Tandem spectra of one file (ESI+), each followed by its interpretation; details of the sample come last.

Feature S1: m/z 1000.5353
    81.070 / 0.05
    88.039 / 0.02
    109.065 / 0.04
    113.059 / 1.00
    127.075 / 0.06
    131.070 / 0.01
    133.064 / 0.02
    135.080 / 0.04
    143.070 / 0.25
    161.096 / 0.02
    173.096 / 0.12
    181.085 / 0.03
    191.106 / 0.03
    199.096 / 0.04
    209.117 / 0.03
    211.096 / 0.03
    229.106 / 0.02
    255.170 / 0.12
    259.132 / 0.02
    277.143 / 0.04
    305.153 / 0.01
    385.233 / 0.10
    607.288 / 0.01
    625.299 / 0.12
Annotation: Fragments with one fitting formula: 143.070 C7H11O3+, 127.075 C7H11O2+, 113.059 C6H9O2+. Retention time: 353 s.

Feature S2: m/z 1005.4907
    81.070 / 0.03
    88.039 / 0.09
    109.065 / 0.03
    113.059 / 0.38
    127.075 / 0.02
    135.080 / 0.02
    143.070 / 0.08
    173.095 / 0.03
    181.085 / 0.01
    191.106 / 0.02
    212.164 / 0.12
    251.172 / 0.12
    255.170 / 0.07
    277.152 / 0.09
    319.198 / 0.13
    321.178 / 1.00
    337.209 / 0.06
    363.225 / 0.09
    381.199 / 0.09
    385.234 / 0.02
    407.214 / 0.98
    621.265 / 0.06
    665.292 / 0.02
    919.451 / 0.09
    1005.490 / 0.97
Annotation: Fragments with one fitting formula: 143.070 C7H11O3+, 113.059 C6H9O2+, 88.039 C3H6NO2+. Retention time: 353 s.

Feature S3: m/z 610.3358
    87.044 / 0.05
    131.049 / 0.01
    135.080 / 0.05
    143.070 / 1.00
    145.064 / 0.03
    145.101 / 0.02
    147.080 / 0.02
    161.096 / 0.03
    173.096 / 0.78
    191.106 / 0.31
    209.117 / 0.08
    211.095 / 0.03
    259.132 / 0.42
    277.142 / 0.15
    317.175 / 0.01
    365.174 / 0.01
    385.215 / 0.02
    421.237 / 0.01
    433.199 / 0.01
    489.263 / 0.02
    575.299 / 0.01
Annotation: Candidate ion formulas, none certain: C35H48NO8+ (100% of fragment height). Assuming C35H48NO8+: assigned ions: 277.142 C16H21O4+, 259.132 C16H19O3+, 209.117 C12H17O3+, 191.106 C12H15O2+, 173.096 C12H13O+, 143.070 C7H11O3+, 135.080 C9H11O+, 87.044 C4H7O2+. Retention time: 358 s.

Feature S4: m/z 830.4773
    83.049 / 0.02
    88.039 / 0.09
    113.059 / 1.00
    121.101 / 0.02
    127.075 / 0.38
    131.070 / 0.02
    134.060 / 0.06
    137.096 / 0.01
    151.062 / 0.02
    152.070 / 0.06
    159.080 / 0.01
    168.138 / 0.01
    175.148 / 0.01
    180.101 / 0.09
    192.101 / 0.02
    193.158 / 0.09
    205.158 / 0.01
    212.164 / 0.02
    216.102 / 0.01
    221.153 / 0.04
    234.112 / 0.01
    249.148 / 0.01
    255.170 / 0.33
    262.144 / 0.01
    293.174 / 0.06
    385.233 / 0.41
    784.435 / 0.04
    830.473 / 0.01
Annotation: Fragments with one fitting formula: 152.070 C8H10NO2+, 127.075 C7H11O2+, 113.059 C6H9O2+, 88.039 C3H6NO2+. Retention time: 359 s.

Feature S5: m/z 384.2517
    81.070 / 0.01
    83.086 / 0.02
    86.096 / 0.18 (C5H12N+)
    87.100 / 0.05
    93.070 / 0.02
    95.085 / 0.02
    102.055 / 0.01
    107.085 / 0.04
    109.101 / 0.02
    120.065 / 0.03
    121.101 / 0.08 (C9H13+)
    125.059 / 0.02
    128.107 / 0.19 (C7H14NO+)
    129.110 / 0.06
    135.117 / 0.01
    145.133 / 0.35
    146.137 / 0.16
    164.070 / 0.09 (C9H10NO2+)
    177.163 / 0.10 (C13H21+)
    180.101 / 0.01
    192.101 / 1.00 (C11H14NO2+)
    205.158 / 0.10 (C14H21O+)
    325.329 / 0.04
    342.354 / 0.03
    384.254 / 0.08 (precursor)
Annotation: C24H34NO3+; most likely C24H33NO3 as [M+H]+. No structure assigned. Estimated probability 0.76. Retention time: 360 s.

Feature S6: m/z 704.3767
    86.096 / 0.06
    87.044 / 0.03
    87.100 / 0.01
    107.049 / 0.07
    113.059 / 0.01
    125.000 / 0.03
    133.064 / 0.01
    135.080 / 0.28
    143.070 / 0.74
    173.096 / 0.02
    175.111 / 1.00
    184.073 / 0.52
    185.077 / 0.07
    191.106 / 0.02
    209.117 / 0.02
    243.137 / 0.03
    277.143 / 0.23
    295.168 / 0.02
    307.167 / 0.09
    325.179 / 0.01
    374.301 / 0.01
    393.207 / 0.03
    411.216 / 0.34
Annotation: Fragments with one fitting formula: 143.070 C7H11O3+, 135.080 C9H11O+, 107.049 C7H7O+, 86.096 C5H12N+. Candidate ion formulas, none certain: C41H54NO9+ (93% of fragment height). Retention time: 367 s.

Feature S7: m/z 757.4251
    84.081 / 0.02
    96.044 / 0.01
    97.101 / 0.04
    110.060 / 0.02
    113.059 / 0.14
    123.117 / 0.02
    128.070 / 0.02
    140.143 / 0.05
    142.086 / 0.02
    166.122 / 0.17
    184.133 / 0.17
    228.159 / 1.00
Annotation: Fragments with one fitting formula: 166.122 C10H16NO+, 113.059 C6H9O2+. Candidate ion formulas, none certain: C41H61N2O11+ (100% of fragment height). Retention time: 371 s.

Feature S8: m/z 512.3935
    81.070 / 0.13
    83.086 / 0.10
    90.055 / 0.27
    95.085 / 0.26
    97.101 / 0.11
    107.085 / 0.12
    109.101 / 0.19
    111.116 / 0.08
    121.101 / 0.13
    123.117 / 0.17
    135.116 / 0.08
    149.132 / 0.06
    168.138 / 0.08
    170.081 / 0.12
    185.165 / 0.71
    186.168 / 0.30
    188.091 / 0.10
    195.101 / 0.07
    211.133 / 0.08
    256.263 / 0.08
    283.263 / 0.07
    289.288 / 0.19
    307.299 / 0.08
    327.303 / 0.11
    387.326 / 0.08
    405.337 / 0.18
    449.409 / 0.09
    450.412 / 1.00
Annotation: Best ion formula, uncertain: C29H54NO6+. This scan alone may not settle the call. Retention time: 401 s.

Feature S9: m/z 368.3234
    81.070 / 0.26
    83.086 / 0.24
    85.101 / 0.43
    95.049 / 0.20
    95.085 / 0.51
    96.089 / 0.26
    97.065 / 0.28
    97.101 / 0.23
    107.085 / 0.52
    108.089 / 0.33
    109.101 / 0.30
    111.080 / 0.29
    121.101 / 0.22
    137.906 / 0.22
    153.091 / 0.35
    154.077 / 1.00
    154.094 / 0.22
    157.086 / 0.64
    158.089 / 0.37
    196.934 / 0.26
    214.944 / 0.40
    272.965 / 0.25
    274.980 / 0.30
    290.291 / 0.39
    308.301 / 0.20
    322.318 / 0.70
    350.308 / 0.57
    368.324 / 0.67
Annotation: The ion is C23H43O3+. What was isolated is the M+1 isotope of that ion. Retention time: 417 s.

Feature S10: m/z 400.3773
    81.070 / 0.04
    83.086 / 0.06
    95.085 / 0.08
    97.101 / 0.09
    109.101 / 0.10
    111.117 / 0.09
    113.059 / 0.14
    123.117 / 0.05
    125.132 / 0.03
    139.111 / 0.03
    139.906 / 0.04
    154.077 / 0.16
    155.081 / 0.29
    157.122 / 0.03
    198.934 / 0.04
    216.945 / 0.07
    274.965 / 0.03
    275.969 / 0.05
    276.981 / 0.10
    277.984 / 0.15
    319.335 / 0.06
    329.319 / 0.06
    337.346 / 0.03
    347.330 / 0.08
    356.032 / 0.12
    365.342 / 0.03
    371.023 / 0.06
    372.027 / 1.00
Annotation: C24H50NO3+; most likely C24H46O3 as [M+NH4]+. No structure assigned. Some main peaks are unassigned, so the spectrum may be mixed. Retention time: 433 s.

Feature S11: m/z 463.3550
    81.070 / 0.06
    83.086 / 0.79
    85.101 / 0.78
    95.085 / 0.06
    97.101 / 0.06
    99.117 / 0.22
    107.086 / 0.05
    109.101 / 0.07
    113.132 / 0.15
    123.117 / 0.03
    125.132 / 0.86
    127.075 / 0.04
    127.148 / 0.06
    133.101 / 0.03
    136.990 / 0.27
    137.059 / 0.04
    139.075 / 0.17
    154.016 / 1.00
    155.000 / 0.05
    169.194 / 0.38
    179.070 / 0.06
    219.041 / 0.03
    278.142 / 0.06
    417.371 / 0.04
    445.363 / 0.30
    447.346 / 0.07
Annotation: Fragments with one fitting formula: 169.194 C12H25+, 127.148 C9H19+, 125.132 C9H17+, 113.132 C8H17+, 109.101 C8H13+, 107.086 C8H11+, 99.117 C7H15+, 97.101 C7H13+, 95.085 C7H11+, 85.101 C6H13+, 83.086 C6H11+, 81.070 C6H9+. Candidate ion formulas, none certain: C24H51N2O4S+ (89% of fragment height). Retention time: 443 s.

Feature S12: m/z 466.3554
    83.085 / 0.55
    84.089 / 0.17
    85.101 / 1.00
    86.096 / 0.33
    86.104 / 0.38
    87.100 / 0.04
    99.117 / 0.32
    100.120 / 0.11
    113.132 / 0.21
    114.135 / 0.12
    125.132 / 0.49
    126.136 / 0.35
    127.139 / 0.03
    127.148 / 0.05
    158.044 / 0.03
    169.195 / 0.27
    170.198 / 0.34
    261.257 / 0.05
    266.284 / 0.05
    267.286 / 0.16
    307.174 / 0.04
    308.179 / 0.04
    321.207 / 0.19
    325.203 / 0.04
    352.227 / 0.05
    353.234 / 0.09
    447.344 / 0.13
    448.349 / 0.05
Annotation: Fragments with one fitting formula: 169.195 C12H25+, 125.132 C9H17+, 113.132 C8H17+, 99.117 C7H15+, 86.096 C5H12N+, 85.101 C6H13+, 83.085 C6H11+. Commonly read as 86.096 (leucine or isoleucine immonium), though other structures fit. Retention time: 446 s.

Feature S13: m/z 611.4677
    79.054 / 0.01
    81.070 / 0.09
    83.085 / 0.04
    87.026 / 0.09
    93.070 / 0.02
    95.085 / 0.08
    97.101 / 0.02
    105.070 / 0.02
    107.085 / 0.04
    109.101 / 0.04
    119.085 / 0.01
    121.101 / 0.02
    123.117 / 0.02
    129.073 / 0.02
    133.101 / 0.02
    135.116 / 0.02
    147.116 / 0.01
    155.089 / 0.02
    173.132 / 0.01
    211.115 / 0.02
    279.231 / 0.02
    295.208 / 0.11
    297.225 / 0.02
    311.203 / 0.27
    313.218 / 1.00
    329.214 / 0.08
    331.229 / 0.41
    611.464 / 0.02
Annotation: Fragments with one fitting formula: 95.085 C7H11+, 81.070 C6H9+. Candidate ion formulas, none certain: C36H67O5S+ (100% of fragment height). Retention time: 447 s.

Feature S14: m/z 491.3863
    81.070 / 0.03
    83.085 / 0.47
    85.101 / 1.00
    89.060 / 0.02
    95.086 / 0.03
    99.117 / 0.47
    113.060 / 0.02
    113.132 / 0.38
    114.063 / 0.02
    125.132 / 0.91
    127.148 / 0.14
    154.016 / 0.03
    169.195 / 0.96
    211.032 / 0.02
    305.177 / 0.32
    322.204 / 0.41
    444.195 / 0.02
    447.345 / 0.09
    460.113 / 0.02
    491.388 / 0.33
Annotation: Candidate ion formulas, none certain: C34H51O2+ (72% of fragment height); C26H55N2O4S+ (91% of fragment height). Assuming C34H51O2+: fragments: 169.195 C12H25+, 127.148 C9H19+, 125.132 C9H17+, 113.132 C8H17+, 99.117 C7H15+, 85.101 C6H13+, 83.085 C6H11+. Retention time: 447 s.

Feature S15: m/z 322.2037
    76.109 / 0.04
    85.101 / 1.00 (C6H13+)
    91.910 / 0.05
    99.117 / 0.04 (C7H15+)
    168.092 / 0.04
    169.067 / 0.04 (C9H13OS+)
    183.982 / 0.04
    299.062 / 0.17
Annotation: Best ion formula, uncertain: C15H32NO4S+. Estimated probability 0.68. Retention time: 448 s.

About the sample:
Source: Homo sapiens
Acquired on: Q Exactive
Study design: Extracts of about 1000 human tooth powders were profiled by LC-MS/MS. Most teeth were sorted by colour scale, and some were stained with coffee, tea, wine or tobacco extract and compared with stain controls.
Material: tooth powder
Clinical group: no disease reported
Extract: methanol-water (1:1)
Method: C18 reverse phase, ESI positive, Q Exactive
Study: phase2 1000 teeth
